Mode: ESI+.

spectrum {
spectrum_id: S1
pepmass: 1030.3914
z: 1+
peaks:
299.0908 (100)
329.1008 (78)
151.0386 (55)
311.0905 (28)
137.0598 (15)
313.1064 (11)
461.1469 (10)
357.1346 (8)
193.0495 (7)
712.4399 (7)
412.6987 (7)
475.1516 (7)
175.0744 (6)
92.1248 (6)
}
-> C50H64NO22+; most likely C25H30O11 as [2M+NH4]+. No structure assigned. Another ion of the same compound would help confirm this. It comes off at 4.9 min.
Annotated peaks: 357.1346 = C20H21O6+; 329.1008 = C18H17O6+; 313.1064 = C18H17O5+; 311.0905 = C18H15O5+; 299.0908 = C17H15O5+; 193.0495 = C10H9O4+; 151.0386 = C8H7O3+; 137.0598 = C8H9O2+

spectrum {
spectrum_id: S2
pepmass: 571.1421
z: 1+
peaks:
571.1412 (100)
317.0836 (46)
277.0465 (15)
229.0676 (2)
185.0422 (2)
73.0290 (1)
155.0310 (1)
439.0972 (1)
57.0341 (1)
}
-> Tentatively Rubiadinprimeveroside, Cc1c(OC2OC(COC3OCC(O)C(O)C3O)C(O)C(O)C2O)cc2c(c1O)C(=O)c1ccccc1C2=O or a related isomer (C26H28O13, [M+Na]+). Likely class: Anthracenes. It comes off at 5.3 min.
Possible structures for C26H28O13 [M+Na]+ (probability): Rubiadinprimeveroside, Cc1c(OC2OC(COC3OCC(O)C(O)C3O)C(O)C(O)C2O)cc2c(c1O)C(=O)c1ccccc1C2=O, p=12%; Cc1cc(O)c2c(c1)C(=O)c1cccc(OC3OC(COC4OCC(O)C(O)C4O)C(O)C(O)C3O)c1C2=O, p=4%; other, p=84%
Annotated peaks: 571.1412 = C26H28NaO13+ precursor; 317.0836 = C11H18NaO9+; 277.0465 = C15H10NaO4+

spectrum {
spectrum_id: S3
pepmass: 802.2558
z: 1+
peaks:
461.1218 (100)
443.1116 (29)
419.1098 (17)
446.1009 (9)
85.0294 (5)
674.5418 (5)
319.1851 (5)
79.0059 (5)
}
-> Ion formula probably C38H44NO18+. It comes off at 5.4 min.
Annotated peaks: 461.1218 = C26H21O8+; 446.1009 = C10H24NO18+; 443.1116 = C26H19O7+; 85.0294 = C4H5O2+

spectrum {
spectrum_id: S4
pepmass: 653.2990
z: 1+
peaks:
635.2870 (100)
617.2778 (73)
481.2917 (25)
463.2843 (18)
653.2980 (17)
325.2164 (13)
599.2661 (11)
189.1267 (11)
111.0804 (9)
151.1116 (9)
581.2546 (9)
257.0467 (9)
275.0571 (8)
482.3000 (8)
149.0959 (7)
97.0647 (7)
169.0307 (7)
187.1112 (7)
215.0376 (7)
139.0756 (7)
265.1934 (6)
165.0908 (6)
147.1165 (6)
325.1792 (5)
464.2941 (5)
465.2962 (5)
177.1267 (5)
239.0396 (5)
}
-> Precursor loses H2O to 635.2870, 2 H2O to 617.2778, 3 H2O to 599.2661. Low-mass fragments fit 147.1165 C11H15+. Formula: undetermined. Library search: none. It comes off at 5.5 min.

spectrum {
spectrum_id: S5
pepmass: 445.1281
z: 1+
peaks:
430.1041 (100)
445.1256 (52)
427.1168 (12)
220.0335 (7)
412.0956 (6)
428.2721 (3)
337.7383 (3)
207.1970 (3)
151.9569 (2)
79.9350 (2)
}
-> Precursor loses H2O to 427.1168. Candidate ion formulas, none certain: C21H26NaO7S+ 0.47; C18H25N2O9S+ 0.36. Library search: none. It comes off at 5.1 min.

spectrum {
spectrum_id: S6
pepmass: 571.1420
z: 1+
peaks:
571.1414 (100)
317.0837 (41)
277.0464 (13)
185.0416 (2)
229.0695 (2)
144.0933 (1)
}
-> Tentatively Rubiadinprimeveroside, Cc1c(OC2OC(COC3OCC(O)C(O)C3O)C(O)C(O)C2O)cc2c(c1O)C(=O)c1ccccc1C2=O or a related isomer (C26H28O13, [M+Na]+). Likely class: Anthracenes. It comes off at 5.3 min.
Possible structures for C26H28O13 [M+Na]+ (probability): Rubiadinprimeveroside, Cc1c(OC2OC(COC3OCC(O)C(O)C3O)C(O)C(O)C2O)cc2c(c1O)C(=O)c1ccccc1C2=O, p=12%; Cc1cc(O)c2c(c1)C(=O)c1cccc(OC3OC(COC4OCC(O)C(O)C4O)C(O)C(O)C3O)c1C2=O, p=4%; other, p=84%
Annotated peaks: 571.1414 = C26H28NaO13+ precursor; 317.0837 = C11H18NaO9+; 277.0464 = C15H10NaO4+; 229.0695 = C8H14NaO6+; 185.0416 = C6H10NaO5+

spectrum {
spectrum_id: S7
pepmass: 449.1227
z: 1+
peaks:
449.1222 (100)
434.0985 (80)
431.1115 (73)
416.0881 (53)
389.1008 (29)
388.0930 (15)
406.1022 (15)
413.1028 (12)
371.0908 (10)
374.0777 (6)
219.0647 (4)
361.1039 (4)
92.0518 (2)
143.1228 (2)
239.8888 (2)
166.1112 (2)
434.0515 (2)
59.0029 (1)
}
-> C25H21O8+; most likely C25H20O8 as [M+H]+. No structure assigned. It comes off at 5.4 min.
Annotated peaks: 449.1222 = C25H21O8+ precursor; 434.0985 = C24H18O8+•; 431.1115 = C25H19O7+ (loss of H2O); 416.0881 = C24H16O7+•; 413.1028 = C25H17O6+ (loss of 2 H2O); 389.1008 = C23H17O6+ (loss of C2H4O2); 388.0930 = C23H16O6+•; 371.0908 = C23H15O5+ (loss of C2H6O3); 219.0647 = C12H11O4+

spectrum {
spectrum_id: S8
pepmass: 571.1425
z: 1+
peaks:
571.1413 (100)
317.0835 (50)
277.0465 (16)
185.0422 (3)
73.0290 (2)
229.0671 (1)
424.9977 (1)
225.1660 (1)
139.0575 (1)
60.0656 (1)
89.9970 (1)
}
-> Tentatively Rubiadinprimeveroside, Cc1c(OC2OC(COC3OCC(O)C(O)C3O)C(O)C(O)C2O)cc2c(c1O)C(=O)c1ccccc1C2=O or a related isomer (C26H28O13, [M+Na]+). Likely class: Anthracenes. It comes off at 5.3 min.
Possible structures for C26H28O13 [M+Na]+ (probability): Rubiadinprimeveroside, Cc1c(OC2OC(COC3OCC(O)C(O)C3O)C(O)C(O)C2O)cc2c(c1O)C(=O)c1ccccc1C2=O, p=12%; Cc1cc(O)c2c(c1)C(=O)c1cccc(OC3OC(COC4OCC(O)C(O)C4O)C(O)C(O)C3O)c1C2=O, p=4%; other, p=84%
Annotated peaks: 571.1413 = C26H28NaO13+ precursor; 317.0835 = C11H18NaO9+; 277.0465 = C15H10NaO4+; 185.0422 = C6H10NaO5+

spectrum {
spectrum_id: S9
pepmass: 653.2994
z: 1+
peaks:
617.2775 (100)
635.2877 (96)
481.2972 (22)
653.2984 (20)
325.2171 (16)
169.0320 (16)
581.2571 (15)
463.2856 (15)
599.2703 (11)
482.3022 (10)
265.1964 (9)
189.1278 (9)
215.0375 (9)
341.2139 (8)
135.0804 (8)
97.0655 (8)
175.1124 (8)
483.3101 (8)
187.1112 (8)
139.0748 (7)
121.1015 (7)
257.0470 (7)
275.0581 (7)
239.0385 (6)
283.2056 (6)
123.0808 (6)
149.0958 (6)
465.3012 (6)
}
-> Precursor loses H2O to 635.2877, 2 H2O to 617.2775, 3 H2O to 599.2703. Low-mass fragments fit 123.0808 C8H11O+, 121.1015 C9H13+, 97.0655 C6H9O+. Candidate ion formulas, none certain: C34H45N4O7S+ 0.10. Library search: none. It comes off at 5.5 min.

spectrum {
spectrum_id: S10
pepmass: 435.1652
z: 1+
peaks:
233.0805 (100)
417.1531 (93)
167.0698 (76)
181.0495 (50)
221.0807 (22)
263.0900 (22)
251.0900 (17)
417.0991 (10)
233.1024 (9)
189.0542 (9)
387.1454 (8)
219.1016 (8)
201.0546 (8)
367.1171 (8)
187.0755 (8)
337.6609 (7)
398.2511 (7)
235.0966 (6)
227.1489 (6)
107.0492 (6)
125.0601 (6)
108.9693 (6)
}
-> Tentatively Ciwujiatone, COc1cc(C(=O)C2COC(c3cc(OC)c(O)c(OC)c3)C2CO)cc(OC)c1O or a related isomer (C22H26O9, [M+H]+). Likely class: Furanoid lignans. It comes off at 5.1 min.
Possible structures for C22H26O9 [M+H]+ (probability): Ciwujiatone, COc1cc(C(=O)C2COC(c3cc(OC)c(O)c(OC)c3)C2CO)cc(OC)c1O, p=26%; COc1cc(C2OCC3C2COC3(O)c2cc(OC)c(O)c(OC)c2)cc(OC)c1O (in silico), p=3%; other, p=71%
Annotated peaks: 417.1531 = C22H25O8+ (loss of H2O); 387.1454 = C21H23O7+ (loss of CH4O2); 367.1171 = C21H19O6+ (loss of CH8O3); 235.0966 = C13H15O4+; 233.1024 = C10H17O6+; 233.0805 = C13H13O4+; 221.0807 = C12H13O4+; 219.1016 = C13H15O3+; 201.0546 = C12H9O3+; 189.0542 = C11H9O3+; 187.0755 = C12H11O2+; 181.0495 = C9H9O4+; 167.0698 = C9H11O3+; 125.0601 = C7H9O2+; 107.0492 = C7H7O+

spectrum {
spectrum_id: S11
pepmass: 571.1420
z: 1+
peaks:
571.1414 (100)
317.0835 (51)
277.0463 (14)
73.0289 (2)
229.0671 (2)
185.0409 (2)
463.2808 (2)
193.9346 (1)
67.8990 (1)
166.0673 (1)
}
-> Tentatively Rubiadinprimeveroside, Cc1c(OC2OC(COC3OCC(O)C(O)C3O)C(O)C(O)C2O)cc2c(c1O)C(=O)c1ccccc1C2=O or a related isomer (C26H28O13, [M+Na]+). Likely class: Anthracenes. It comes off at 5.2 min.
Possible structures for C26H28O13 [M+Na]+ (probability): Rubiadinprimeveroside, Cc1c(OC2OC(COC3OCC(O)C(O)C3O)C(O)C(O)C2O)cc2c(c1O)C(=O)c1ccccc1C2=O, p=12%; Cc1cc(O)c2c(c1)C(=O)c1cccc(OC3OC(COC4OCC(O)C(O)C4O)C(O)C(O)C3O)c1C2=O, p=4%; other, p=84%
Annotated peaks: 571.1414 = C26H28NaO13+ precursor; 317.0835 = C11H18NaO9+; 277.0463 = C15H10NaO4+

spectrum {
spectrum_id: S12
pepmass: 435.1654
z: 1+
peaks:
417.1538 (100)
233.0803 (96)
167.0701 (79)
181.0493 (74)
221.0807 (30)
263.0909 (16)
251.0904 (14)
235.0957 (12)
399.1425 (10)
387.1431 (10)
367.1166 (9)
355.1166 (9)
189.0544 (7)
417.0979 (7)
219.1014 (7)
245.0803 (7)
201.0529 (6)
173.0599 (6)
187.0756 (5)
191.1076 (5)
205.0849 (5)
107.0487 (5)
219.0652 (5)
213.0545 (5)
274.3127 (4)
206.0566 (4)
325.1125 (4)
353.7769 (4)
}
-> Tentatively Ciwujiatone, COc1cc(C(=O)C2COC(c3cc(OC)c(O)c(OC)c3)C2CO)cc(OC)c1O or a related isomer (C22H26O9, [M+H]+). Likely class: Furanoid lignans. It comes off at 5.2 min.
Possible structures for C22H26O9 [M+H]+ (probability): Ciwujiatone, COc1cc(C(=O)C2COC(c3cc(OC)c(O)c(OC)c3)C2CO)cc(OC)c1O, p=27%; COc1cc(C2OCC3C2COC3(O)c2cc(OC)c(O)c(OC)c2)cc(OC)c1O (in silico), p=3%; other, p=70%
Annotated peaks: 417.1538 = C22H25O8+ (loss of H2O); 399.1425 = C22H23O7+ (loss of 2 H2O); 387.1431 = C21H23O7+ (loss of CH4O2); 367.1166 = C21H19O6+ (loss of CH8O3); 355.1166 = C20H19O6+ (loss of C2H8O3); 263.0909 = C14H15O5+ (loss of C8H12O4); 251.0904 = C13H15O5+ (loss of C9H12O4); 245.0803 = C14H13O4+ (loss of C8H14O5); 235.0957 = C13H15O4+; 233.0803 = C13H13O4+; 221.0807 = C12H13O4+; 219.1014 = C13H15O3+; 219.0652 = C12H11O4+; 213.0545 = C13H9O3+; 191.1076 = C12H15O2+; 189.0544 = C11H9O3+; 187.0756 = C12H11O2+; 181.0493 = C9H9O4+; 173.0599 = C11H9O2+; 167.0701 = C9H11O3+; 107.0487 = C7H7O+

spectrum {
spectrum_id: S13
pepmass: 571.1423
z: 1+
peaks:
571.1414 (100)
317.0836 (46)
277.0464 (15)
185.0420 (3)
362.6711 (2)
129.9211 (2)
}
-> Tentatively Rubiadinprimeveroside, Cc1c(OC2OC(COC3OCC(O)C(O)C3O)C(O)C(O)C2O)cc2c(c1O)C(=O)c1ccccc1C2=O or a related isomer (C26H28O13, [M+Na]+). It comes off at 5.2 min.
Possible structures for C26H28O13 [M+Na]+ (probability): Rubiadinprimeveroside, Cc1c(OC2OC(COC3OCC(O)C(O)C3O)C(O)C(O)C2O)cc2c(c1O)C(=O)c1ccccc1C2=O, p=12%; Cc1cc(O)c2c(c1)C(=O)c1cccc(OC3OC(COC4OCC(O)C(O)C4O)C(O)C(O)C3O)c1C2=O, p=4%; other, p=84%
Annotated peaks: 571.1414 = C26H28NaO13+ precursor; 317.0836 = C11H18NaO9+; 277.0464 = C15H10NaO4+; 185.0420 = C6H10NaO5+

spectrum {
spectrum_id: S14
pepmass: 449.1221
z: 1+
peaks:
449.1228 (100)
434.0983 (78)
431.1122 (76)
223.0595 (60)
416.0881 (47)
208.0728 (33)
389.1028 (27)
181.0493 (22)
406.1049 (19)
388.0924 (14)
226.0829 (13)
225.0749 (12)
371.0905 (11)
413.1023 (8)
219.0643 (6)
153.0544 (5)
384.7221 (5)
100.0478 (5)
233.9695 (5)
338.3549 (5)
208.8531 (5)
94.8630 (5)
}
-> C25H21O8+; most likely C25H20O8 as [M+H]+. No structure assigned. It comes off at 5.5 min.
Annotated peaks: 449.1228 = C25H21O8+ precursor; 434.0983 = C24H18O8+•; 431.1122 = C25H19O7+ (loss of H2O); 416.0881 = C24H16O7+•; 413.1023 = C25H17O6+ (loss of 2 H2O); 406.1049 = C23H18O7+•; 389.1028 = C23H17O6+ (loss of C2H4O2); 371.0905 = C23H15O5+ (loss of C2H6O3); 226.0829 = C11H14O5+•; 225.0749 = C11H13O5+; 223.0595 = C11H11O5+; 219.0643 = C12H11O4+; 208.0728 = C11H12O4+•; 181.0493 = C9H9O4+; 153.0544 = C8H9O3+

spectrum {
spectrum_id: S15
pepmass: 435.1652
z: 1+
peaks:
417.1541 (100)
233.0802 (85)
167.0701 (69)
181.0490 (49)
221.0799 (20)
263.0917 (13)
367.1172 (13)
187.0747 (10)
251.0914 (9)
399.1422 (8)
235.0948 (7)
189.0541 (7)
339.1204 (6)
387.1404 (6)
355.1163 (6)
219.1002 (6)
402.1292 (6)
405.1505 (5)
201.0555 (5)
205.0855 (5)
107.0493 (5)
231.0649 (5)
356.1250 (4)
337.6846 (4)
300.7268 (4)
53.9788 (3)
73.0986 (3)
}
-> Tentatively Ciwujiatone, COc1cc(C(=O)C2COC(c3cc(OC)c(O)c(OC)c3)C2CO)cc(OC)c1O or a related isomer (C22H26O9, [M+H]+). Likely class: Furanoid lignans. It comes off at 5.2 min.
Possible structures for C22H26O9 [M+H]+ (probability): Ciwujiatone, COc1cc(C(=O)C2COC(c3cc(OC)c(O)c(OC)c3)C2CO)cc(OC)c1O, p=26%; COc1cc(C2OCC3C2COC3(O)c2cc(OC)c(O)c(OC)c2)cc(OC)c1O (in silico), p=3%; other, p=71%
Annotated peaks: 417.1541 = C22H25O8+ (loss of H2O); 399.1422 = C22H23O7+ (loss of 2 H2O); 367.1172 = C21H19O6+ (loss of CH8O3); 355.1163 = C20H19O6+ (loss of C2H8O3); 263.0917 = C14H15O5+ (loss of C8H12O4); 251.0914 = C13H15O5+ (loss of C9H12O4); 233.0802 = C13H13O4+; 231.0649 = C13H11O4+; 221.0799 = C12H13O4+; 205.0855 = C12H13O3+; 201.0555 = C12H9O3+; 189.0541 = C11H9O3+; 187.0747 = C12H11O2+; 181.0490 = C9H9O4+; 167.0701 = C9H11O3+; 107.0493 = C7H7O+

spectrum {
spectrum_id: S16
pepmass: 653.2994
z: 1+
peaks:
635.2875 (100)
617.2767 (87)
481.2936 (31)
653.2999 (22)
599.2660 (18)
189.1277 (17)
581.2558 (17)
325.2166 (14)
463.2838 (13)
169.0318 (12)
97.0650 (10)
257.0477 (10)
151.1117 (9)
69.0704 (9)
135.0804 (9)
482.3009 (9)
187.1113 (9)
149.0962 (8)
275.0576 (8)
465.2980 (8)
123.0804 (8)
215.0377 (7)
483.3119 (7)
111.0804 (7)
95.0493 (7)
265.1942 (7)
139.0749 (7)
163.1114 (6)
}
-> Precursor loses H2O to 635.2875, 2 H2O to 617.2767, 3 H2O to 599.2660. Low-mass fragments fit 149.0962 C10H13O+, 97.0650 C6H9O+, 95.0493 C6H7O+, 69.0704 C5H9+. Candidate ion formulas, none certain: C34H45N4O7S+ 0.09. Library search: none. It comes off at 5.5 min.

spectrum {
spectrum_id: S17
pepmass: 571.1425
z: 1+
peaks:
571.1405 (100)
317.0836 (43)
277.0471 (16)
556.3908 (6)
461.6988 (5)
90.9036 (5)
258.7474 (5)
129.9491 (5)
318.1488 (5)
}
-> Ion formula probably C26H28NaO13+. It comes off at 5.4 min.
Possible structures for C26H28O13 [M+Na]+ (probability): Ambonin, O=c1c(-c2ccc(O)cc2)coc2cc(OC3OC(COC4OCC(O)(CO)C4O)C(O)C(O)C3O)ccc12, p=17%; O=c1c(-c2ccc(O)cc2)coc2cc(OC3OC(COC4OCC(O)C(O)C4O)C(O)C(O)C3O)ccc12, p=4%; COc1c(OC2OC(COC3OCC(O)C(O)C3O)C(O)C(O)C2O)ccc2c1C(=O)c1ccccc1C2=O, p=4%; other, p=75%
Annotated peaks: 571.1405 = C26H28NaO13+ precursor; 317.0836 = C11H18NaO9+; 277.0471 = C15H10NaO4+

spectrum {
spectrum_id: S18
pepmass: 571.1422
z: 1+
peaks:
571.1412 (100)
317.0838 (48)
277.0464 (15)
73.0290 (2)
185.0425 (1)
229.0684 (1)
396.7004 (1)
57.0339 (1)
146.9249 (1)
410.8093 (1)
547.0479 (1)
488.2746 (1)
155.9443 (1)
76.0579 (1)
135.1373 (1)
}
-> Tentatively Rubiadinprimeveroside, Cc1c(OC2OC(COC3OCC(O)C(O)C3O)C(O)C(O)C2O)cc2c(c1O)C(=O)c1ccccc1C2=O or a related isomer (C26H28O13, [M+Na]+). Likely class: Anthracenes. It comes off at 5.2 min.
Possible structures for C26H28O13 [M+Na]+ (probability): Rubiadinprimeveroside, Cc1c(OC2OC(COC3OCC(O)C(O)C3O)C(O)C(O)C2O)cc2c(c1O)C(=O)c1ccccc1C2=O, p=12%; Cc1cc(O)c2c(c1)C(=O)c1cccc(OC3OC(COC4OCC(O)C(O)C4O)C(O)C(O)C3O)c1C2=O, p=4%; other, p=84%
Annotated peaks: 571.1412 = C26H28NaO13+ precursor; 317.0838 = C11H18NaO9+; 277.0464 = C15H10NaO4+

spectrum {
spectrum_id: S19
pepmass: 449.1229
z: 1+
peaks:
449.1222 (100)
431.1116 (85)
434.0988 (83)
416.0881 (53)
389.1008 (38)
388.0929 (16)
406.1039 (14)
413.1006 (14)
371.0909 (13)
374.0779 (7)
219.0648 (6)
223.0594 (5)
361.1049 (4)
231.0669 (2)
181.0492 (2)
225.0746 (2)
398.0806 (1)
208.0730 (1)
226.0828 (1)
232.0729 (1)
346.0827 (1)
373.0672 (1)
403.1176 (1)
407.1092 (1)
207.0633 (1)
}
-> C25H21O8+; most likely C25H20O8 as [M+H]+. No structure assigned. It comes off at 5.4 min.
Annotated peaks: 449.1222 = C25H21O8+ precursor; 434.0988 = C24H18O8+•; 431.1116 = C25H19O7+ (loss of H2O); 416.0881 = C24H16O7+•; 413.1006 = C25H17O6+ (loss of 2 H2O); 406.1039 = C23H18O7+•; 389.1008 = C23H17O6+ (loss of C2H4O2); 388.0929 = C23H16O6+•; 371.0909 = C23H15O5+ (loss of C2H6O3); 223.0594 = C11H11O5+; 219.0648 = C12H11O4+

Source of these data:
Organism: Phormium tenax
Mass spectrometer: Orbitrap Fusion
Study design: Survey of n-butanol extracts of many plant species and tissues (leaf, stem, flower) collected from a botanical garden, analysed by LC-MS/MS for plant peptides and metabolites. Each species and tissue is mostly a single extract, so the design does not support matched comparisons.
Material: stem
Setting: botanical garden, adult live plants
Project: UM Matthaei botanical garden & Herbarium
